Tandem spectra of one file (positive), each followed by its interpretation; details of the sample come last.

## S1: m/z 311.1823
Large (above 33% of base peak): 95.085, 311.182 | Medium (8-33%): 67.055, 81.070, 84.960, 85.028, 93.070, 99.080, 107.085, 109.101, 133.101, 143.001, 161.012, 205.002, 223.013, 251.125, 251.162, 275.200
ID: Likely formula C15H28O5 ([M+Na]+, ion C15H28NaO5+). A better scan would help confirm this. Eluted at 4.8 min.
Fragment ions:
311.182 C15H28NaO5+ precursor
251.162 C13H24NaO3+ loss of C2H4O2
251.125 C12H20NaO4+ loss of C3H8O
109.101 C8H13+
107.085 C8H11+
99.080 C6H11O+
95.085 C7H11+
93.070 C7H9+
85.028 C4H5O2+
81.070 C6H9+
67.055 C5H7+

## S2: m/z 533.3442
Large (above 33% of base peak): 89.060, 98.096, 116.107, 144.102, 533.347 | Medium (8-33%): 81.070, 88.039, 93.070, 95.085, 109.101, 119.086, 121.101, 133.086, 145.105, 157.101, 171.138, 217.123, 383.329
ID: Formula candidates: C26H49N2O9+ (92% of fragment height). Low-mass fragments fit 171.138 C10H19O2+, 157.101 C12H13+, 144.102 C7H14NO2+, 121.101 C9H13+, 119.086 C9H11+, 116.107 C6H14NO+, 109.101 C8H13+, 98.096 C6H12N+, 95.085 C7H11+, 93.070 C7H9+, 89.060 C4H9O2+, 88.039 C3H6NO2+, 81.070 C6H9+. Eluted at 4.8 min.

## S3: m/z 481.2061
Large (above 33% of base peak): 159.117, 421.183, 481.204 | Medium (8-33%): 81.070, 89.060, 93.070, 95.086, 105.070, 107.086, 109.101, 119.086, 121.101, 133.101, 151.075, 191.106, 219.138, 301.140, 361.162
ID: Likely formula C22H34O10 ([M+Na]+, ion C22H34NaO10+). Eluted at 4.8 min.
Fragment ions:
481.204 C22H34NaO10+ precursor
421.183 C20H30NaO8+ loss of C2H4O2
361.162 C18H26NaO6+ loss of C4H8O4
301.140 C16H22NaO4+ loss of C6H12O6
219.138 C14H19O2+
191.106 C12H15O2+
159.117 C12H15+
151.075 C9H11O2+
121.101 C9H13+
119.086 C9H11+
109.101 C8H13+
107.086 C8H11+
105.070 C8H9+
95.086 C7H11+
93.070 C7H9+
89.060 C4H9O2+
81.070 C6H9+

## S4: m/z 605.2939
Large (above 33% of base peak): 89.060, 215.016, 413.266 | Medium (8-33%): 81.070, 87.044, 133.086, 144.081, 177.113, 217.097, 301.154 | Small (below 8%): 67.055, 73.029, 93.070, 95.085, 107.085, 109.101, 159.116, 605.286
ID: Likely formula C33H40N4O7 ([M+H]+, ion C33H41N4O7+). A better scan would help confirm this. Eluted at 4.8 min.
Fragment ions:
301.154 C17H21N2O3+
217.097 C12H13N2O2+
215.016 C6H5N3O6+•
159.116 C12H15+
144.081 C10H10N+
109.101 C8H13+
107.085 C8H11+
95.085 C7H11+
93.070 C7H9+
87.044 C4H7O2+
81.070 C6H9+
73.029 C3H5O2+
67.055 C5H7+

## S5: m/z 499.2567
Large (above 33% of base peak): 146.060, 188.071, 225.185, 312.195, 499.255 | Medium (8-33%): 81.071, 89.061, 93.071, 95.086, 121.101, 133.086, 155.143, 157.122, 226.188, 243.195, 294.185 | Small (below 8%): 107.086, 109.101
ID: Low-mass fragments fit 157.122 C9H17O2+, 155.143 C10H19O+, 121.101 C9H13+, 109.101 C8H13+, 107.086 C8H11+, 95.086 C7H11+. Eluted at 4.9 min.

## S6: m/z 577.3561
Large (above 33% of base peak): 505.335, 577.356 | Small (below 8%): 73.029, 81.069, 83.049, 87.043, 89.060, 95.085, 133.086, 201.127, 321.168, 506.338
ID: Formula candidates: C33H53O6S+ (90% of fragment height). Low-mass fragments fit 89.060 C4H9O2+, 83.049 C5H7O+. Eluted at 4.9 min.

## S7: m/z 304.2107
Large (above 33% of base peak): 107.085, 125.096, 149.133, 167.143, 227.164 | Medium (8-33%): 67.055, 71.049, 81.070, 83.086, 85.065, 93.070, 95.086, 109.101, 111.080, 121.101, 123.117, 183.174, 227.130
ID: Likely formula C15H26O5 ([M+NH4]+, ion C15H30NO5+). Eluted at 4.9 min.
Fragment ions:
227.164 C13H23O3+ loss of C2H7NO2
183.174 C12H23O+ loss of C3H7NO4
167.143 C11H19O+ loss of C4H11NO4
149.133 C11H17+ loss of C4H13NO5
125.096 C8H13O+ loss of C7H17NO4
123.117 C9H15+ loss of C6H15NO5
121.101 C9H13+ loss of C6H17NO5
111.080 C7H11O+ loss of C8H19NO4
109.101 C8H13+ loss of C7H17NO5
107.085 C8H11+ loss of C7H19NO5
95.086 C7H11+
93.070 C7H9+
85.065 C5H9O+
83.086 C6H11+
81.070 C6H9+
71.049 C4H7O+
67.055 C5H7+

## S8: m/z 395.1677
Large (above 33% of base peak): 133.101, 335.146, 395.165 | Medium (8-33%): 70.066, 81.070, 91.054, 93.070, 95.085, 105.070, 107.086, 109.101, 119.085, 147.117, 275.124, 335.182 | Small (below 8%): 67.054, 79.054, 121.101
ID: Losses from the precursor: C2H4O2 to 335.146. Low-mass fragments fit 147.117 C11H15+, 121.101 C9H13+, 119.085 C9H11+, 109.101 C8H13+, 107.086 C8H11+, 105.070 C8H9+, 95.085 C7H11+, 93.070 C7H9+, 91.054 C7H7+, 81.070 C6H9+, 79.054 C6H7+, 70.066 C4H8N+, 67.054 C5H7+. Eluted at 4.9 min.

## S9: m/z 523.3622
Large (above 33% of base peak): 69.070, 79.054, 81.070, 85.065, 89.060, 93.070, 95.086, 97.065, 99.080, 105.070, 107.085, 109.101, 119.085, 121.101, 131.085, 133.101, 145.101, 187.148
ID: Best ion formula, uncertain: C30H51O7+. A better scan would help confirm this. Eluted at 4.9 min.
Fragment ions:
187.148 C14H19+
145.101 C11H13+
131.085 C10H11+
121.101 C9H13+
119.085 C9H11+
109.101 C8H13+
107.085 C8H11+
105.070 C8H9+
99.080 C6H11O+
97.065 C6H9O+
95.086 C7H11+
93.070 C7H9+
85.065 C5H9O+
81.070 C6H9+
79.054 C6H7+
69.070 C5H9+

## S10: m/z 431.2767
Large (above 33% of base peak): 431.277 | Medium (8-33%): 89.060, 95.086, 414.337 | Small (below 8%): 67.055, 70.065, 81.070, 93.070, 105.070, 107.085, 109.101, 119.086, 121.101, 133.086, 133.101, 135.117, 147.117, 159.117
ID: Low-mass fragments fit 159.117 C12H15+, 147.117 C11H15+, 135.117 C10H15+, 121.101 C9H13+, 119.086 C9H11+, 109.101 C8H13+, 107.085 C8H11+, 105.070 C8H9+, 95.086 C7H11+, 93.070 C7H9+, 89.060 C4H9O2+, 81.070 C6H9+, 70.065 C4H8N+, 67.055 C5H7+. Eluted at 4.9 min.

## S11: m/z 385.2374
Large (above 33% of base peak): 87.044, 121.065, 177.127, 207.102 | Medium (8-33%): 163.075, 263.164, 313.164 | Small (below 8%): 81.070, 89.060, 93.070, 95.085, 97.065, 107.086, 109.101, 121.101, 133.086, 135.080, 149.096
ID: The ion is C24H33O4+. A better scan would help confirm this. Eluted at 4.9 min.
Fragment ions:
263.164 C16H23O3+ loss of C8H10O
207.102 C12H15O3+ loss of C12H18O
177.127 C12H17O+
163.075 C10H11O2+
149.096 C10H13O+
135.080 C9H11O+
121.101 C9H13+
121.065 C8H9O+
109.101 C8H13+
107.086 C8H11+
97.065 C6H9O+
95.085 C7H11+
93.070 C7H9+
87.044 C4H7O2+
81.070 C6H9+

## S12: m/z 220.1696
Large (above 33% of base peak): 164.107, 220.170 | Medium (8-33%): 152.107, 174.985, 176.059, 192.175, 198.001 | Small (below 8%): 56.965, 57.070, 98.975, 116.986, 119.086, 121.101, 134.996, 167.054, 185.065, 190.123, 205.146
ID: Likely formula C14H21NO ([M+H]+, ion C14H22NO+). Eluted at 4.9 min.
Fragment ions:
220.170 C14H22NO+ precursor
205.146 C13H19NO+•
192.175 C13H22N+ loss of CO
190.123 C12H16NO+ loss of C2H6
164.107 C10H14NO+ loss of C4H8
152.107 C9H14NO+ loss of C5H8
121.101 C9H13+ loss of C5H9NO
119.086 C9H11+ loss of C5H11NO
57.070 C4H9+ loss of C10H13NO

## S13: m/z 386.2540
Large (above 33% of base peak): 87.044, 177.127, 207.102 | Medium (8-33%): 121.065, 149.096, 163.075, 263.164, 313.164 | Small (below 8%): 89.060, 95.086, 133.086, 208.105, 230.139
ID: [M+NH4]+ of C20H32O6, probably Cc1cc(CCC(=O)OCCOCCOCCO)cc(C(C)(C)C)c1O. Likely class: Benzene and substituted derivatives. Eluted at 5.0 min.
Possible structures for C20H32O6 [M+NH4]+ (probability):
Cc1cc(CCC(=O)OCCOCCOCCO)cc(C(C)(C)C)c1O 79%
none of these 21%
Fragment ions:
313.164 C16H25O6+ (*c1cc(CCC(=O)OCCOCCOCCO)cc(C)c1O)
207.102 C12H15O3+ loss of C8H21NO3
177.127 C12H17O+ (*Cc1cc(C)c(O)c(C(C)(C)C)c1)
163.075 C10H11O2+
149.096 C10H13O+
121.065 C8H9O+
87.044 C4H7O2+

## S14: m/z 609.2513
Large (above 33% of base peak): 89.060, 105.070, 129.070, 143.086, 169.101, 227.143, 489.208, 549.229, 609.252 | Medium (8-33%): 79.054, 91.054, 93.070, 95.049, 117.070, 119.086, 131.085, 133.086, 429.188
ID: Likely formula C28H42O13 ([M+Na]+, ion C28H42NaO13+). Eluted at 5.0 min.
Fragment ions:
609.252 C28H42NaO13+ precursor
549.229 C26H38NaO11+ loss of C2H4O2
489.208 C24H34NaO9+ loss of C4H8O4
429.188 C22H30NaO7+ loss of C6H12O6
227.143 C16H19O+
169.101 C13H13+
143.086 C11H11+
131.085 C10H11+
129.070 C10H9+
119.086 C9H11+
117.070 C9H9+
105.070 C8H9+
95.049 C6H7O+
93.070 C7H9+
91.054 C7H7+
89.060 C4H9O2+
79.054 C6H7+

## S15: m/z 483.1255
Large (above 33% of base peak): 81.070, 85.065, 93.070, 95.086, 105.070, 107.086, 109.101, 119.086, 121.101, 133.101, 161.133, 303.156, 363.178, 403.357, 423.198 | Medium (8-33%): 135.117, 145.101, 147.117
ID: Low-mass fragments fit 161.133 C12H17+, 147.117 C11H15+, 145.101 C11H13+, 135.117 C10H15+, 121.101 C9H13+, 119.086 C9H11+, 109.101 C8H13+, 107.086 C8H11+, 105.070 C8H9+, 95.086 C7H11+, 93.070 C7H9+, 85.065 C5H9O+, 81.070 C6H9+. Eluted at 5.0 min.

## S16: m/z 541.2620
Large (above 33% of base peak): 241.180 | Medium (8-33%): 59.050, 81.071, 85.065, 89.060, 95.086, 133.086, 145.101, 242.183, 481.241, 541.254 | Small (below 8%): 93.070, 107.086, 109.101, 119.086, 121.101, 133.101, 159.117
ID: Best ion formula, uncertain: C27H41O11+. A better scan would help confirm this. Eluted at 5.0 min.
Fragment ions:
481.241 C25H37O9+ loss of C2H4O2
241.180 C14H25O3+
159.117 C12H15+
145.101 C11H13+
121.101 C9H13+
119.086 C9H11+
109.101 C8H13+
107.086 C8H11+
95.086 C7H11+
93.070 C7H9+
89.060 C4H9O2+
85.065 C5H9O+

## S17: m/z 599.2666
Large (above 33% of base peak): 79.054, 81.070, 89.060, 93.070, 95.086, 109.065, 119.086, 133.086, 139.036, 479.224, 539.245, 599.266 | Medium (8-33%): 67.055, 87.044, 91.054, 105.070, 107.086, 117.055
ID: Best ion formula, uncertain: C27H44NaO13+. Another ion of the same compound would help confirm this. Eluted at 5.0 min.
Fragment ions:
599.266 C27H44NaO13+ precursor
539.245 C25H40NaO11+ loss of C2H4O2
479.224 C23H36NaO9+ loss of C4H8O4
139.036 C5H8NaO3+
119.086 C9H11+
117.055 C5H9O3+
109.065 C7H9O+
107.086 C8H11+
105.070 C8H9+
95.086 C7H11+
93.070 C7H9+
91.054 C7H7+
89.060 C4H9O2+
87.044 C4H7O2+
81.070 C6H9+
79.054 C6H7+
67.055 C5H7+

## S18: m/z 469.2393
Large (above 33% of base peak): 81.070, 95.086, 99.080, 105.070, 107.086, 119.086, 133.101, 147.117, 409.223, 469.244 | Medium (8-33%): 67.055, 71.049, 91.054, 93.070, 109.101, 121.101, 171.138, 349.201
ID: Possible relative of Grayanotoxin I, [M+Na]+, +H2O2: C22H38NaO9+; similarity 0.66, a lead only. Formula candidates: C22H38NaO9+ (100% of fragment height). Low-mass fragments fit 147.117 C11H15+, 121.101 C9H13+, 119.086 C9H11+, 109.101 C8H13+, 107.086 C8H11+, 105.070 C8H9+, 99.080 C6H11O+, 95.086 C7H11+, 93.070 C7H9+, 91.054 C7H7+, 81.070 C6H9+, 71.049 C4H7O+, 67.055 C5H7+. Eluted at 5.0 min.

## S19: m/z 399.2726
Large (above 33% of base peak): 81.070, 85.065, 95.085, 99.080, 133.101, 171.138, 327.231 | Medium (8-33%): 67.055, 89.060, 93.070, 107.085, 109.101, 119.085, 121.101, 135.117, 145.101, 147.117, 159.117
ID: Low-mass fragments fit 159.117 C12H15+, 147.117 C11H15+, 145.101 C11H13+, 135.117 C10H15+, 121.101 C9H13+, 119.085 C9H11+, 109.101 C8H13+, 107.085 C8H11+, 99.080 C6H11O+, 95.085 C7H11+, 93.070 C7H9+, 89.060 C4H9O2+, 85.065 C5H9O+, 81.070 C6H9+, 67.055 C5H7+. Eluted at 5.0 min.

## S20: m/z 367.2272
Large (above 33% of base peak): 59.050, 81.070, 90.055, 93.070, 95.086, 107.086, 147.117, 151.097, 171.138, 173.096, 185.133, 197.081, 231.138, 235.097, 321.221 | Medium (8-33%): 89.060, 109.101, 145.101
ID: Best ion formula, uncertain: C24H31O3+. Eluted at 5.0 min.
Fragment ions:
321.221 C23H29O+ loss of CH2O2
231.138 C15H19O2+ loss of C9H12O
185.133 C14H17+ loss of C10H14O3
173.096 C12H13O+ loss of C12H18O2
171.138 C10H19O2+ loss of C14H12O
147.117 C11H15+
145.101 C11H13+
109.101 C8H13+
107.086 C8H11+
95.086 C7H11+
93.070 C7H9+
81.070 C6H9+
59.050 C3H7O+

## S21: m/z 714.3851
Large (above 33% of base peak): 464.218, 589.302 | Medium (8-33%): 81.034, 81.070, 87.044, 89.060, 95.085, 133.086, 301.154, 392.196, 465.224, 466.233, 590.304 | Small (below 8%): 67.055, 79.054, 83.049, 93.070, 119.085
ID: Low-mass fragments fit 119.085 C9H11+, 95.085 C7H11+, 93.070 C7H9+, 89.060 C4H9O2+, 87.044 C4H7O2+, 83.049 C5H7O+, 81.070 C6H9+, 81.034 C5H5O+, 79.054 C6H7+, 67.055 C5H7+. Eluted at 5.0 min.

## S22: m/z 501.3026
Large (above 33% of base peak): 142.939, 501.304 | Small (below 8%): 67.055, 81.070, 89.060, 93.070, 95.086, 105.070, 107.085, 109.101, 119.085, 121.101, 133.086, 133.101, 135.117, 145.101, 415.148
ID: Best ion formula, uncertain: C22H41N6O7+. This spectrum alone may not be enough to confirm it. Some main peaks are unassigned, so the spectrum may be mixed. Eluted at 5.0 min.

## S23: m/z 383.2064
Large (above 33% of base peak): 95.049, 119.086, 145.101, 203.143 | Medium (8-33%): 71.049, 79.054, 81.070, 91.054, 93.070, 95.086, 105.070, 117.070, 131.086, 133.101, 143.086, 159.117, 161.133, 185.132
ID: Likely formula C20H30O7 ([M+H]+, ion C20H31O7+). Eluted at 5.1 min.
Fragment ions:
203.143 C14H19O+ loss of C6H12O6
185.132 C14H17+ loss of C6H14O7
161.133 C12H17+
159.117 C12H15+
145.101 C11H13+
143.086 C11H11+
131.086 C10H11+
119.086 C9H11+
117.070 C9H9+
105.070 C8H9+
95.086 C7H11+
95.049 C6H7O+
93.070 C7H9+
91.054 C7H7+
81.070 C6H9+
79.054 C6H7+
71.049 C4H7O+

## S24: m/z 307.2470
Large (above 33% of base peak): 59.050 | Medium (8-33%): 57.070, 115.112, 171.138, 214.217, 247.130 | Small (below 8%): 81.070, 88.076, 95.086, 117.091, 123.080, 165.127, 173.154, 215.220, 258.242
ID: Best ion formula, uncertain: C16H35O5+. Likely class: Organooxygen compounds. Eluted at 5.1 min.
Possible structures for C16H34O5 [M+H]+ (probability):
3-[3-[3-(3-butoxypropoxy)propoxy]propoxy]propan-1-ol, CCCCOCCCOCCCOCCCOCCCO 9%
CCCCOCC(C)OCC(C)OCC(C)OCC(C)O 9%
none of these 82%
Fragment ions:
173.154 C10H21O2+ loss of C6H14O3
165.127 C11H17O+ loss of C5H18O4
117.091 C6H13O2+ loss of C10H22O3
115.112 C7H15O+ loss of C9H20O4
95.086 C7H11+
59.050 C3H7O+
57.070 C4H9+

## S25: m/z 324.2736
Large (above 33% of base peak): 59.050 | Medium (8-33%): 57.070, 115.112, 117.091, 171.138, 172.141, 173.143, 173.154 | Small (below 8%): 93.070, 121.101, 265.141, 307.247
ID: Likely formula C16H34O5 ([M+NH4]+, ion C16H38NO5+). Likely class: Organooxygen compounds. Eluted at 5.1 min.
Possible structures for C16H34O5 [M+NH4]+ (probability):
CCCCOCC(C)OCC(C)OCC(C)OCC(C)O 30%
3-[3-[3-(3-butoxypropoxy)propoxy]propoxy]propan-1-ol, CCCCOCCCOCCCOCCCOCCCO 21%
2-[2-[2-(2-butoxypropoxy)propoxy]propoxy]propan-1-ol, CCCCOC(C)COC(C)COC(C)COC(C)CO 7%
none of these 42%
Fragment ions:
307.247 C16H35O5+ loss of NH3
173.154 C10H21O2+ loss of C6H17NO3
171.138 C10H19O2+ loss of C6H19NO3
117.091 C6H13O2+
115.112 C7H15O+
59.050 C3H7O+
57.070 C4H9+

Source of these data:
Sample origin: Homo sapiens
Instrument: Q Exactive
Study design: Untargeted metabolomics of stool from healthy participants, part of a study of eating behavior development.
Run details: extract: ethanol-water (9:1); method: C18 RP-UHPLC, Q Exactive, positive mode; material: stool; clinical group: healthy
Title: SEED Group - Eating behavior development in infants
Tags: Metabolomics
MassIVE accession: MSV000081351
